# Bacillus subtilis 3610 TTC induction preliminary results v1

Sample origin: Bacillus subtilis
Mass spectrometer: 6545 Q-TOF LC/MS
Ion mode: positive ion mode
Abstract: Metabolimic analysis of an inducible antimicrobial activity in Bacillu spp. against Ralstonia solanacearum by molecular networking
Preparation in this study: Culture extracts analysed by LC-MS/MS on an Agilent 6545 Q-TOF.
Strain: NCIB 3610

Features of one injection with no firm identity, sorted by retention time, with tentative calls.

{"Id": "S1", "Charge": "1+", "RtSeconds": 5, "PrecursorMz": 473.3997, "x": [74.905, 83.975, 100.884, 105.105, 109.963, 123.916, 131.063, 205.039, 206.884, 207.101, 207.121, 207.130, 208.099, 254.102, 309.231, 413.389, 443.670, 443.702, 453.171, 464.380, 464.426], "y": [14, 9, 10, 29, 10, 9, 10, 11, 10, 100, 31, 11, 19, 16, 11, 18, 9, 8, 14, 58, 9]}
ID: [M+H]+ of C31H52O3; a weak lead is alpha-TOCHOPHERYL ACETATE, CC(=O)Oc1c(C)c(C)c2c(c1C)CCC(C)(CCCC(C)CCCC(C)CCCC(C)C)O2 or something close to it. Much of the strong signal is not assigned to this ion.

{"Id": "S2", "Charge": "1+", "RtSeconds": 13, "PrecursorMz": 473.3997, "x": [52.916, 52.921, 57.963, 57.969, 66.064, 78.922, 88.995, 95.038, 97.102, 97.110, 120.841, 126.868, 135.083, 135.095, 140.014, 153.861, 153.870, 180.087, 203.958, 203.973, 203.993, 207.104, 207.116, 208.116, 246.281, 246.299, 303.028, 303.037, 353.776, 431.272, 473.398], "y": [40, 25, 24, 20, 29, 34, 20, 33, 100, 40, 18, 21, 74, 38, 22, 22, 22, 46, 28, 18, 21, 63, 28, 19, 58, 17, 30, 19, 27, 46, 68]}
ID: Best ion formula, uncertain: C31H53O3+. Much of the strong signal is not assigned to this ion.

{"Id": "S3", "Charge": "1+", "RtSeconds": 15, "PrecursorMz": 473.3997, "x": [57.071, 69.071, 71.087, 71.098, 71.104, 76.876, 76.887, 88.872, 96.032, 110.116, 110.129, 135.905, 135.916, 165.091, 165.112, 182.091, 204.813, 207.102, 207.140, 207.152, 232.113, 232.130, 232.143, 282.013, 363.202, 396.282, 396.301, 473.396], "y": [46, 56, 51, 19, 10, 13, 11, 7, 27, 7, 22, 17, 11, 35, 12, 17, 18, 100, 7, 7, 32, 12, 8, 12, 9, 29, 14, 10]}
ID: [M+H]+ of C31H52O3: alpha-TOCHOPHERYL ACETATE, CC(=O)Oc1c(C)c(C)c2c(c1C)CCC(C)(CCCC(C)CCCC(C)CCCC(C)C)O2, or an isomer much like it. Much of the strong signal is not assigned to this ion.

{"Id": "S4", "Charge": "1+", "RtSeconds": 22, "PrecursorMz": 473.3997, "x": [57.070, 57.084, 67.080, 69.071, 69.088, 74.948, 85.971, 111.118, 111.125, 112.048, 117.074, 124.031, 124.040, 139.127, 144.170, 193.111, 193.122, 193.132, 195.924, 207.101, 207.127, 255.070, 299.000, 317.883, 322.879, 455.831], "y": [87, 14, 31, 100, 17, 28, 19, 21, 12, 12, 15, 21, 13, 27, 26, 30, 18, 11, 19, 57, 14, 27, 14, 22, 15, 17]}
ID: Fragment formulas: 207.101 C12H15O3+, 193.122 C12H17O2+, 111.118 C8H15+, 57.070 C4H9+. Best ion formula, uncertain: C31H53O3+. Much of the strong signal is not assigned to this ion.

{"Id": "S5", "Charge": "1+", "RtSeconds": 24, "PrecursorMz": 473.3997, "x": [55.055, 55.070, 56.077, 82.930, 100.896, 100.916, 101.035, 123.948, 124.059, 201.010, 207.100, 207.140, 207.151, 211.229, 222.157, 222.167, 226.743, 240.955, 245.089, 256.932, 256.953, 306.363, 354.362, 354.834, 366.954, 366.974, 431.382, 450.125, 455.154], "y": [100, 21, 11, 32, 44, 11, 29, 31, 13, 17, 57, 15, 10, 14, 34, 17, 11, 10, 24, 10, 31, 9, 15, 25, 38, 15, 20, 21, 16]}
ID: Best ion formula, uncertain: C31H53O3+. Much of the strong signal is not assigned to this ion.

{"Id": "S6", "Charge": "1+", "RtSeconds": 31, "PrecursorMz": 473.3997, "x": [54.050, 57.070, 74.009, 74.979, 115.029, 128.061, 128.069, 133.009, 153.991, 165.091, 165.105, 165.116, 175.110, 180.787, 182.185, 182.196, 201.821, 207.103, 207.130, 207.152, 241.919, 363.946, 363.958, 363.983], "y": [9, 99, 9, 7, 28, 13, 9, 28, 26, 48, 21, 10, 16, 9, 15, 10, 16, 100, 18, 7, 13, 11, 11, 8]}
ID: Fragments: 165.091 C10H13O2+, 57.070 C4H9+. Ion formula C31H53O3+; adduct and structure open.

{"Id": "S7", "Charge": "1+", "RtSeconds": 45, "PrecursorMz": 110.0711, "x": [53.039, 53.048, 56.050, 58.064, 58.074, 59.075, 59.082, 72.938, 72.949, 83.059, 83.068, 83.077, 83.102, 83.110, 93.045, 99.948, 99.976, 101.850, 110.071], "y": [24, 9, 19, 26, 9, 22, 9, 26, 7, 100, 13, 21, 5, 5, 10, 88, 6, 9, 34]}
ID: Fragments: 83.059 C4H7N2+, 56.050 C3H6N+, 53.039 C4H5+. Ion formula C5H8N3+; adduct and structure open. Possibly formed in the source.

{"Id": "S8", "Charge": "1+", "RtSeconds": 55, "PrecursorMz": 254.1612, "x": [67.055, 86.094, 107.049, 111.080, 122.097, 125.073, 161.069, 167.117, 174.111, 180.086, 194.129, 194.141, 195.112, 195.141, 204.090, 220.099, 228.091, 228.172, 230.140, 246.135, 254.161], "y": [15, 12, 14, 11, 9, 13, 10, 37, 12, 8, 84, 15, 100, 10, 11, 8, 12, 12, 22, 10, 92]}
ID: Best ion formula, uncertain: C11H20N5O2+. This scan alone may not settle the call. (p = 0.72).
Structure candidates for C11H19N5O2 [M+H]+, most likely first: 24% Verpacamide A, NC(N)=NCCCC1NC(=O)C2CCCN2C1=O; 76% not listed

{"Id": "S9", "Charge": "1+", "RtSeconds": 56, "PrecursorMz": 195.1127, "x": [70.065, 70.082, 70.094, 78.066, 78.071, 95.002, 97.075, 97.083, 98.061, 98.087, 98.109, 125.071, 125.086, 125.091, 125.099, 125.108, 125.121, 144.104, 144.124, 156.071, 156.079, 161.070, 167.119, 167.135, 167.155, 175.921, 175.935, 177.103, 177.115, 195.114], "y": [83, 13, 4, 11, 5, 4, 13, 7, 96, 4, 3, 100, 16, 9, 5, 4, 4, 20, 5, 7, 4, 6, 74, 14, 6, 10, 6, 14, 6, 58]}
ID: Best ion formula, uncertain: C10H15N2O2+. This scan alone may not settle the call. (p = 0.78)

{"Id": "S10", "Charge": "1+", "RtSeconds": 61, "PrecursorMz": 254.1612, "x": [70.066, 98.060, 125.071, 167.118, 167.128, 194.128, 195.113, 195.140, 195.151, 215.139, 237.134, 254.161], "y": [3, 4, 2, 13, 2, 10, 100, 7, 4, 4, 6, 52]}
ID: Fragments: 195.113 C10H15N2O2+, 194.128 C10H16N3O+, 167.118 C9H15N2O+. [M+H]+ of C11H19N5O2; a weak lead is Verpacamide A, NC(N)=NCCCC1NC(=O)C2CCCN2C1=O or something close to it. Likely class: Carboxylic acids and derivatives. (p = 0.59).
Structure candidates for C11H19N5O2 [M+H]+, most likely first: 59% Verpacamide A, NC(N)=NCCCC1NC(=O)C2CCCN2C1=O; 41% not listed

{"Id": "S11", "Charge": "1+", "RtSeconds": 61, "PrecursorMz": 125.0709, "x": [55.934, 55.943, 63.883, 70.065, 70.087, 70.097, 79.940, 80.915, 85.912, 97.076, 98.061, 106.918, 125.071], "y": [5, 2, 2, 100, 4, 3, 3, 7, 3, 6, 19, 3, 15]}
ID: Ion formula C6H9N2O+; adduct and structure open. This scan alone may not settle the call. (p = 0.98).
Structure candidates for C6H8N2O [M+H]+, most likely first: 33% pyrrolidine-2-carbonyl cyanide, N#CC(=O)C1CCCN1; 5% 5,6,7,7a-tetrahydropyrrolo[1,2-c]imidazol-1-one, O=C1N=CN2CCCC12; 62% not listed

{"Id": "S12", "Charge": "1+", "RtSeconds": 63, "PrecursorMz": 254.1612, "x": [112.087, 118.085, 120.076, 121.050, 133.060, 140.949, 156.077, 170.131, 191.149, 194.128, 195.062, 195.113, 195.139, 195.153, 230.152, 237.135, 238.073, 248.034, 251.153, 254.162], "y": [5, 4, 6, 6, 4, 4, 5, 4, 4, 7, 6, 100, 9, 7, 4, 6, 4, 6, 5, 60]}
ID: Best ion formula, uncertain: C11H20N5O2+. This scan alone may not settle the call. (p = 0.70).
Structure candidates for C11H19N5O2 [M+H]+, most likely first: 24% Verpacamide A, NC(N)=NCCCC1NC(=O)C2CCCN2C1=O; 76% not listed

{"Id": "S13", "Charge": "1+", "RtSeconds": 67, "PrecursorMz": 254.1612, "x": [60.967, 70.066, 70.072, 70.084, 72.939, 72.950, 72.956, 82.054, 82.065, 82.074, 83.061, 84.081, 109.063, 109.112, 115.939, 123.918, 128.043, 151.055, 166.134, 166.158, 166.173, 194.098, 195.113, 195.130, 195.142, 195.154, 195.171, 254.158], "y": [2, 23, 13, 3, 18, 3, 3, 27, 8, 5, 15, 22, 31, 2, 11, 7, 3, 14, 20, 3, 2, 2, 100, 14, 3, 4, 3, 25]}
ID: Fragments: 195.113 C10H15N2O2+, 84.081 C5H10N+, 70.066 C4H8N+. Ion C11H20N5O2+, likely [M+H]+ of C11H19N5O2; structure open. (p = 0.74).
Structure candidates for C11H19N5O2 [M+H]+, most likely first: 38% Verpacamide A, NC(N)=NCCCC1NC(=O)C2CCCN2C1=O; 62% not listed

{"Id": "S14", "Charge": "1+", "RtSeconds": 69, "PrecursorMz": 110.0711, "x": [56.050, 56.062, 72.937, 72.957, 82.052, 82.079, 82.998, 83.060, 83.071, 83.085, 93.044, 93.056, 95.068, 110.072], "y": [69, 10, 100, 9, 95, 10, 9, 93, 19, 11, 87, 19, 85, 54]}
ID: Fragments: 93.044 C5H5N2+, 83.060 C4H7N2+, 56.050 C3H6N+. Ion C5H8N3+, likely [M+H]+ of C5H7N3; structure open. (p = 0.96).
Structure candidates for C5H7N3 [M+H]+, most likely first: 7% 3,4-diaminopyridine, N=c1cc[nH]cc1N; 6% 4-ethylidene-1H-1,3,5-triazine, CC=C1N=CNC=N1; 4% 2,4-diaminopyridine, Nc1ccnc(N)c1; 83% not listed

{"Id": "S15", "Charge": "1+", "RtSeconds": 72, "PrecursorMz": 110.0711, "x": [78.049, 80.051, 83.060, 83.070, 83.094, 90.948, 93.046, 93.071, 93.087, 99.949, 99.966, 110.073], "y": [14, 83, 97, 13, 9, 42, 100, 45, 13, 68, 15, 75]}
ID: Peaks explained: 93.046 C5H5N2+, 83.060 C4H7N2+. Ion C5H8N3+, likely [M+H]+ of C5H7N3; structure open.
